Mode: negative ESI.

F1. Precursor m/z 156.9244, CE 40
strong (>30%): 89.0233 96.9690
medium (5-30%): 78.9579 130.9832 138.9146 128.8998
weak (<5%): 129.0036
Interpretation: Reads as inorganic or metal-containing ion. Estimated probability 0.80. The spectrum may be mixed. RT = 1.2 min

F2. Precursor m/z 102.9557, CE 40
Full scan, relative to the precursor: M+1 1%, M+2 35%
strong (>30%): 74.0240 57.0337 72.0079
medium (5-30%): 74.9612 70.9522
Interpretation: Neutral losses: CO to 74.9612. No formula scored well. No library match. RT = 1.2 min

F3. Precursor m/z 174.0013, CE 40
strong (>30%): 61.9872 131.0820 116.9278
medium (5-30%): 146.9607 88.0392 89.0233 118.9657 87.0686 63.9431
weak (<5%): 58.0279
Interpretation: No formula scored well. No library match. RT = 1.2 min

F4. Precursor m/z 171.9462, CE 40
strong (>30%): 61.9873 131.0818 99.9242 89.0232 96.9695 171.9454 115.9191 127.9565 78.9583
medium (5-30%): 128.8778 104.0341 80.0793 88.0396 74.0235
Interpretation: Reads as inorganic or metal-containing ion. Estimated probability 0.80. RT = 1.2 min

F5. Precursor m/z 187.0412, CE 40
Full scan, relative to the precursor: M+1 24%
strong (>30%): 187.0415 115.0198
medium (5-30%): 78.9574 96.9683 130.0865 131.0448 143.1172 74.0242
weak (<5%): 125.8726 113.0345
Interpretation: No formula scored well. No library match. RT = 1.2 min

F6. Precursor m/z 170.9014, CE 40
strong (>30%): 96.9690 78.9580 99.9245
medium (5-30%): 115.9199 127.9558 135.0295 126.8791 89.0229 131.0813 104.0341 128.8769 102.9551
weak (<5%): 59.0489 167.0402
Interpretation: Reads as inorganic or metal-containing ion. Estimated probability 0.80. RT = 1.3 min

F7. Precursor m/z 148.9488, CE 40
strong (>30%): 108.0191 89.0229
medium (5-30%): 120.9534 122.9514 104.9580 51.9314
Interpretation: Reads as inorganic or metal-containing ion. Estimated probability 0.80. The spectrum may be mixed. RT = 1.3 min

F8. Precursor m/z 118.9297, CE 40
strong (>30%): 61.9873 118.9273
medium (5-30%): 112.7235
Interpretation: Reads as inorganic or metal-containing ion. A better scan would help confirm this. Estimated probability 0.78. RT = 1.3 min

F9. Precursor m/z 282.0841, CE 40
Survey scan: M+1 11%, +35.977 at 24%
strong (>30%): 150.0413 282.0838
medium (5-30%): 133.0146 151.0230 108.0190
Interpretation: [M-H]- of C10H13N5O5, probably Guanosine, Nc1nc2c(ncn2C2OC(CO)C(O)C2O)c(=O)[nH]1. Estimated probability 0.81. RT = 1.3 min.
Ranked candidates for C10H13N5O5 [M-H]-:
  Guanosine, Nc1nc2c(ncn2C2OC(CO)C(O)C2O)c(=O)[nH]1, p=0.81
  something else, p=0.19
Annotated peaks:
  m/z 282.0838 C10H12N5O5- precursor
  m/z 150.0413 C5H4N5O- (*n1cnc2c(=O)[nH]c(N)nc21)
  m/z 108.0190 C4H2N3O-

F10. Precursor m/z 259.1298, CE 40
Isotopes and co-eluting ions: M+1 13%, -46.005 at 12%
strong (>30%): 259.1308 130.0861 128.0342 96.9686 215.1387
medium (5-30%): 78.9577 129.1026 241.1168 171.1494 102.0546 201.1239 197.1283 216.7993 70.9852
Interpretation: Neutral losses: H2O to 241.1168, CO2 to 215.1387, C5H7NO3 to 130.0861. No formula scored well. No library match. RT = 1.4 min

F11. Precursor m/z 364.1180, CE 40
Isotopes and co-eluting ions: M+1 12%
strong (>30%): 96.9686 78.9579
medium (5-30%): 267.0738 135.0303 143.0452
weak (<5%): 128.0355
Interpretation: No formula scored well. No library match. RT = 1.4 min

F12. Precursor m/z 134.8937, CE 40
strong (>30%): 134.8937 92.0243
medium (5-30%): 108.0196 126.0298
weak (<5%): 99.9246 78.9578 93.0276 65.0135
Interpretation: No formula scored well. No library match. The spectrum may be mixed. RT = 1.4 min

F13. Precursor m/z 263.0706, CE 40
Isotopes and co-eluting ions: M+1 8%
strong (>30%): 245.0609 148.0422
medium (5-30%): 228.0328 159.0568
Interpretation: Composition C9H15N2O5S-; not identified further. A better scan would help confirm this. RT = 1.4 min

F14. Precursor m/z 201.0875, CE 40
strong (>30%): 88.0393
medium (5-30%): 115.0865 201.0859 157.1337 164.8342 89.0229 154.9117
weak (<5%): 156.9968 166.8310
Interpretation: Ion formula probably C8H13N2O4-. This spectrum alone may not be enough to confirm it. Estimated probability 0.79. The spectrum may be mixed. RT = 1.4 min.
Ranked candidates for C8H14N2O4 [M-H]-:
  CC(C)CC(=NO)C(=O)NCC(=O)O (in silico), p=0.12
  something else, p=0.88
Annotated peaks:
  m/z 201.0859 C8H13N2O4- precursor
  m/z 115.0865 C5H11N2O- loss of C3H2O3
  m/z 89.0229 C3H5O3-
  m/z 88.0393 C3H6NO2-

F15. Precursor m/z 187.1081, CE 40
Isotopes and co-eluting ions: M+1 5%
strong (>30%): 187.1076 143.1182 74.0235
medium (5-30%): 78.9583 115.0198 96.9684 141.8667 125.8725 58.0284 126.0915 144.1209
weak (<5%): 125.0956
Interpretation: Likely formula C8H16N2O3 ([M-H]-, ion C8H15N2O3-). RT = 1.4 min

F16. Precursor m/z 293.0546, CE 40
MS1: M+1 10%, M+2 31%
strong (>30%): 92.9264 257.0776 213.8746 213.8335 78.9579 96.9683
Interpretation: Reads as inorganic or metal-containing ion. Estimated probability 0.80. RT = 1.4 min

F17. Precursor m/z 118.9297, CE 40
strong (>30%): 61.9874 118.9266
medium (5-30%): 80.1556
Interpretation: Reads as inorganic or metal-containing ion. A better scan would help confirm this. Estimated probability 0.78. RT = 1.4 min

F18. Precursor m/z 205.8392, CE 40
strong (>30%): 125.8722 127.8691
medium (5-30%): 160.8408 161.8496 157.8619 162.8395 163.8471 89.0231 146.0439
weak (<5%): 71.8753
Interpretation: Reads as inorganic or metal-containing ion. Estimated probability 0.80. RT = 1.4 min

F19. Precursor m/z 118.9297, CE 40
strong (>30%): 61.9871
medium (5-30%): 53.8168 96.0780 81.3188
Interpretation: Reads as inorganic or metal-containing ion. A better scan would help confirm this. Estimated probability 0.78. RT = 1.5 min

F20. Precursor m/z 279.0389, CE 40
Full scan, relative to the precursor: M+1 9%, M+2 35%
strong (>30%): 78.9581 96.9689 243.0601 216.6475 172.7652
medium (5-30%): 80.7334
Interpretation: Reads as inorganic or metal-containing ion. Estimated probability 0.80. RT = 1.5 min

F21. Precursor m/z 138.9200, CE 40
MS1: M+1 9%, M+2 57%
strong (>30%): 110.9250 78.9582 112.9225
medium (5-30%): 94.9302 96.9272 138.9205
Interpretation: Reads as inorganic or metal-containing ion. Estimated probability 0.80. RT = 1.5 min

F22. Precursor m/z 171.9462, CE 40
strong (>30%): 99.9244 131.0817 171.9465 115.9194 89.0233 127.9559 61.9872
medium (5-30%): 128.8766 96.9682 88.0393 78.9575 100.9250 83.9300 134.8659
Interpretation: Reads as inorganic or metal-containing ion. Estimated probability 0.80. RT = 1.6 min

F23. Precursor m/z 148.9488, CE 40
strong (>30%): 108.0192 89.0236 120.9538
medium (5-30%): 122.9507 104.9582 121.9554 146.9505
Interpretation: Reads as inorganic or metal-containing ion. Estimated probability 0.80. The spectrum may be mixed. RT = 1.6 min

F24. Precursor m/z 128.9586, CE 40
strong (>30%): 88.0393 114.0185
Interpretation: Composition C3HN2S2-; not identified further. A better scan would help confirm this. Some main peaks are unassigned, so the spectrum may be mixed. RT = 1.6 min

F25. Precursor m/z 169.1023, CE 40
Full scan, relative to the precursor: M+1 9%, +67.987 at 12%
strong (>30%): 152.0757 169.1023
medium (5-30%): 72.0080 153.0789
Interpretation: Neutral losses: NH3 to 152.0757. No formula scored well. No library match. RT = 1.7 min

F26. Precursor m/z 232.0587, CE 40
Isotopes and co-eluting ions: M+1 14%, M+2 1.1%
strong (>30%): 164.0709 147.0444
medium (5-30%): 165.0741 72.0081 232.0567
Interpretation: [M-H+HCOONa]- of C9H11NO2, probably Phenylalanine, NC(Cc1ccccc1)C(=O)O. Likely class: Carboxylic acids and derivatives. This ion alone may not settle the call. Estimated probability 0.88. RT = 1.7 min.
Annotated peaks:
  m/z 232.0567 C10H11NNaO4- precursor
  m/z 164.0709 C9H10NO2- loss of CHNaO2
  m/z 147.0444 C9H7O2- (*C(Cc1ccccc1)C(=O)O)
  m/z 72.0081 C2H2NO2-

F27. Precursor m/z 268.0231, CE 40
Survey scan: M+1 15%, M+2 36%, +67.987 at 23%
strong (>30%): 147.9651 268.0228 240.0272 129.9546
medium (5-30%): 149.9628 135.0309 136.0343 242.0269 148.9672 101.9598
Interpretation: Reads as inorganic or metal-containing ion. Estimated probability 0.80. RT = 1.7 min

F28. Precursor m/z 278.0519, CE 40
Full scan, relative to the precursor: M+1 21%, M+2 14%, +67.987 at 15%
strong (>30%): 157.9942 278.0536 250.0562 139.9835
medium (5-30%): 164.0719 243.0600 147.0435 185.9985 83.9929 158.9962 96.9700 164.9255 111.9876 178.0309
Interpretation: Neutral losses: CO to 250.0562. Formula candidates: C10H16NO4S2- (42% of fragment height). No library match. RT = 1.8 min

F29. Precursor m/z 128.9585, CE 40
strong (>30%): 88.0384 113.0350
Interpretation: Ion formula probably C3HN2S2-. Some main peaks are unassigned, so the spectrum may be mixed. RT = 1.8 min

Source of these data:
Organism: Homo sapiens
Acquired on: Thermo Q Exactive HF-X Orbitrap
Study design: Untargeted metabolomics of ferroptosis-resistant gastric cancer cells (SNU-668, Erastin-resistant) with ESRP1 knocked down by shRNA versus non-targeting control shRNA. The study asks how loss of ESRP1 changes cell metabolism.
Preparation in this study: Cells quenched in liquid nitrogen, ground and extracted with methanol:water 4:1 with internal standards, ultrasonicated, centrifuged; reversed-phase UPLC (HSS T3) with Q Exactive HF-X, positive and negative ion modes.
Material: gastric cancer cells
Strain: SNU-668 Erastin-resistant
Genotype: ESRP1 knockdown (shRNA)
Method: negative ion mode
Title: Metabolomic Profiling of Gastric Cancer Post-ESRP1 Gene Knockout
